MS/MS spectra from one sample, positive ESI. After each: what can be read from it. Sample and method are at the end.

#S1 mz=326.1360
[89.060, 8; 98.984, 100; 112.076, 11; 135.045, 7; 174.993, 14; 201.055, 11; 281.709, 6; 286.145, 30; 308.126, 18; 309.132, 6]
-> Mass differences fit H2O to 308.126. Candidate ion formulas, none certain: C12H25NO7P+ (score 0.79, explains 51%). The first would be C12H24NO7P as [M+H]+. If C12H25NO7P+: fragment formulas: 308.126 C12H23NO6P+, 135.045 C8H7O2+, 112.076 C6H10NO+, 98.984 H4O4P+, 89.060 C4H9O2+. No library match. Elutes at 4.6 min.

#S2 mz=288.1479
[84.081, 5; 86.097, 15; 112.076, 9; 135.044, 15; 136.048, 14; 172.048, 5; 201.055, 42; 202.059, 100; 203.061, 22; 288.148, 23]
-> Fragments with one fitting formula: 112.076 C6H10NO+, 86.097 C5H12N+, 84.081 C5H10N+. Formula: undetermined. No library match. Elutes at 4.6 min.

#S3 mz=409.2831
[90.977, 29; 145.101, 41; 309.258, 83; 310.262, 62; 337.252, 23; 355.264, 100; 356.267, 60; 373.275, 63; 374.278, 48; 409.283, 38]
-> Fragments with one fitting formula: 145.101 C11H13+. Formula: undetermined. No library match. Elutes at 4.7 min.

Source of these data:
Organism or sample type: Homo sapiens
Mass spectrometer: Q Exactive
Preparation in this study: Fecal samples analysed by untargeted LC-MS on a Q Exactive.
Clinical group: inflammatory bowel disease
Material: feces
Study: IBD Stool Samples Metabolomics
Tags: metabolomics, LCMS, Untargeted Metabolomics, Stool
